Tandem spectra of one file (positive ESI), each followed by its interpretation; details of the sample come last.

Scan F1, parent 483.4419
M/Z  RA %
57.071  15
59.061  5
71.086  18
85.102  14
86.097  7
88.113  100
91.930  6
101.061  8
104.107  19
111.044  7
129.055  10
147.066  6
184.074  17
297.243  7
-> Ion formula C30H59O4+; adduct and structure open. A better scan would help confirm this. Much of the strong signal is not assigned to this ion. tR 3.6 min.

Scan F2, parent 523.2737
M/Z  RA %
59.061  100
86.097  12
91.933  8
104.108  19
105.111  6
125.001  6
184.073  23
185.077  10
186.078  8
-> Small ions: 104.108 C5H14NO+, 86.097 C5H12N+, 59.061 C2H7N2+. Possible markers: 104.108 (choline). tR 3.6 min.

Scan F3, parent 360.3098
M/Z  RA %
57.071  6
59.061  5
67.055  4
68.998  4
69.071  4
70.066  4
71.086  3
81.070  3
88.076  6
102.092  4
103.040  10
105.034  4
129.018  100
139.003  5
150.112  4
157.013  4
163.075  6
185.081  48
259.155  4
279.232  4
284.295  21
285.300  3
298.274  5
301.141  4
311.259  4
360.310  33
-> Peaks explained: 298.274 C18H36NO2+, 284.295 C18H38NO+, 150.112 C6H16NO3+, 103.040 C4H7O3+, 67.055 C5H7+, 57.071 C4H9+. Best ion formula, uncertain: C20H42NO4+. tR 3.5 min.

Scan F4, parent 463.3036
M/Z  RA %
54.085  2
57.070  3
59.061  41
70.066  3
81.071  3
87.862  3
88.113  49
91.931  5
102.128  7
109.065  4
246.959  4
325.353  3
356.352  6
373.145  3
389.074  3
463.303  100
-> Ion formula C25H44NaO6+; adduct and structure open. This ion alone may not settle the call. tR 3.7 min.

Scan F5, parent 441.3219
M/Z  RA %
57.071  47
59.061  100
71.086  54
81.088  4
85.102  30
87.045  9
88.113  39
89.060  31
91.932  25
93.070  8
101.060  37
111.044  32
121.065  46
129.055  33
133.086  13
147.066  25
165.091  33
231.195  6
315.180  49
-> Peaks explained: 315.180 C16H27O6+, 165.091 C10H13O2+, 121.065 C8H9O+, 101.060 C5H9O2+, 71.086 C5H11+, 57.071 C4H9+. Ion formula C25H45O6+; adduct and structure open. Class: Benzene and substituted derivatives. Estimated probability 0.99. tR 3.6 min.

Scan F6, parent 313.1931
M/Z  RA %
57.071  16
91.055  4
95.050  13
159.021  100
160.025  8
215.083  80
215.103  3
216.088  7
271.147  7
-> Fragment formulas: 271.147 C14H24O3P+, 215.083 C10H16O3P+, 159.021 C6H8O3P+, 57.071 C4H9+. C17H30O3P+; most likely C17H29O3P as [M+H]+. No structure assigned. Class: Benzene and substituted derivatives. Estimated probability 0.89. tR 3.6 min.

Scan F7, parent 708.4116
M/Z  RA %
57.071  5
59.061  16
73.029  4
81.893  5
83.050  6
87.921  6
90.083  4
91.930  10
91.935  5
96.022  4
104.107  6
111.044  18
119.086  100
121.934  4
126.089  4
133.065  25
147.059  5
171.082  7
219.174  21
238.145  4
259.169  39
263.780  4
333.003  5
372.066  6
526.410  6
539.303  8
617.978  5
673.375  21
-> Candidate ion formulas, none certain: C41H58NO9+, score 0.12. Losses from the precursor: H2O + NH3 to 673.375. Small ions: 119.086 C9H11+, 104.107 C5H14NO+, 59.061 C2H7N2+. tR 3.7 min.

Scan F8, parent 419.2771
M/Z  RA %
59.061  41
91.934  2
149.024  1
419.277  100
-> Ion formula C23H40NaO5+; adduct and structure open. This ion alone may not settle the call. tR 3.6 min.

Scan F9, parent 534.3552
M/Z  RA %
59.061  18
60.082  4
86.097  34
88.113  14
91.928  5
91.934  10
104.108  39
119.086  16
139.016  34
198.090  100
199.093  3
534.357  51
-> Fragments: 198.090 C6H17NO4P+, 104.108 C5H14NO+, 86.097 C5H12N+. Best ion formula, uncertain: C27H53NO7P+. Class: Glycerophospholipids. Estimated probability 0.61. tR 3.6 min.
Possible structures for C27H53NO7P [M]+ (probability): CCCCCC=CCC=CCCCCCCCC(=O)OCC(O)COP(=O)(OC)OCC[N+](C)(C)C (in silico) (0.10); CCCCCC=CCC=CCCCCCCCC(=O)OC(CO)COP(=O)(OC)OCC[N+](C)(C)C (in silico) (0.03); other (0.87)

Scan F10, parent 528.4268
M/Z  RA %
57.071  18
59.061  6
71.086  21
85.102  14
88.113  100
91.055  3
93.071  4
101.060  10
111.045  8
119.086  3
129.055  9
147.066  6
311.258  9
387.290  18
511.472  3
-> Best ion formula, uncertain: C30H58NO6+. This spectrum alone may not be enough to confirm it. Estimated probability 0.61. tR 3.6 min.

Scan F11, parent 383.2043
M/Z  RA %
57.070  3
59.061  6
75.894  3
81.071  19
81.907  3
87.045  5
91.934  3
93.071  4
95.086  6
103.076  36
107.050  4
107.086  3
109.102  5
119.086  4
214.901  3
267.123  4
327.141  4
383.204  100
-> Best ion formula, uncertain: C18H32NaO7+. This spectrum alone may not be enough to confirm it. Estimated probability 0.56. tR 3.5 min.
Possible structures for C18H32O7 [M+Na]+ (probability): Tributyl citrate, CCCCOC(=O)CC(O)(CC(=O)OCCCC)C(=O)OCCCC (0.32); tris(2-methylpropyl) 2-hydroxypropane-1,2,3-tricarboxylate, CC(C)COC(=O)CC(O)(CC(=O)OCC(C)C)C(=O)OCC(C)C (0.05); dibutyl 2-(1-butylperoxyethenyl)-2-hydroxybutanedioate, C=C(OOCCCC)C(O)(CC(=O)OCCCC)C(=O)OCCCC (0.05); other (0.58)

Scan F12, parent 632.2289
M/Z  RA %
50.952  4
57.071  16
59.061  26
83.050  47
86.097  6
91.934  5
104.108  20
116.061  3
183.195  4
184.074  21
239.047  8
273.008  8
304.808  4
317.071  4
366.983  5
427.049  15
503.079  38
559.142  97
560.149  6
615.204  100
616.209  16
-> Candidate ion formulas, none certain: C27H36F2N3O12+, score 0.14; C30H38N3O10S+, score 0.12; C25H35N7NaO11+, score 0.09. Losses from the precursor: NH3 to 615.204. Small ions: 104.108 C5H14NO+, 59.061 C2H7N2+, 57.071 C4H9+. Possible markers: 104.108 (choline). tR 3.5 min.

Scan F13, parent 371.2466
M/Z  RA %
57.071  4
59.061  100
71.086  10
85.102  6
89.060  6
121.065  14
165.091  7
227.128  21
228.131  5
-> Small ions: 89.060 C4H9O2+, 71.086 C5H11+, 59.061 C2H7N2+. tR 3.6 min.

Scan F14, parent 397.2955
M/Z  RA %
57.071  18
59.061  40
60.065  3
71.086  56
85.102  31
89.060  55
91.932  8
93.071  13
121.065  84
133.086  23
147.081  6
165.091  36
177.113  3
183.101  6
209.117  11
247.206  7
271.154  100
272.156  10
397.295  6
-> Main product ions: 271.154 C14H23O5+, 121.065 C8H9O+. Tentatively nonoxynol 4, CCCCCCCCCc1ccc(OCCOCCOCCOCCO)cc1 or a related isomer (C23H40O5, [M+H]+). Class: Phenol ethers. Estimated probability 0.51. tR 3.6 min.
Possible structures for C23H40O5 [M+H]+ (probability): CCCCCCC(C)(C)c1ccc(OCCOCCOCCOCCO)cc1 (0.08); nonoxynol 4, CCCCCCCCCc1ccc(OCCOCCOCCOCCO)cc1 (0.07); other (0.85)

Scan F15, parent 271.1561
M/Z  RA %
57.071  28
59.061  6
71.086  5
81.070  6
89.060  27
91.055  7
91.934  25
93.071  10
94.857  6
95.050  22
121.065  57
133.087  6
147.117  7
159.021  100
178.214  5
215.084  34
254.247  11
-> Main product ions: 121.065 C8H9O+, 95.050 C6H7O+, 89.060 C4H9O2+, 57.071 C4H9+. Ion formula C14H23O5+; adduct and structure open. Much of the strong signal is not assigned to this ion. tR 3.6 min.

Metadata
Organism: Homo sapiens
Instrument: Q-Exactive
Preparation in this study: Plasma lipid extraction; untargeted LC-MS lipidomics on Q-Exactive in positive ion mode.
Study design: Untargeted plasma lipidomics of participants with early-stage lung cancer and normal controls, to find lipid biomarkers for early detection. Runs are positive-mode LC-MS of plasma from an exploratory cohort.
Method: positive mode LC-MS, Q-Exactive
Material: plasma
Clinical group: early-stage lung cancer
Title: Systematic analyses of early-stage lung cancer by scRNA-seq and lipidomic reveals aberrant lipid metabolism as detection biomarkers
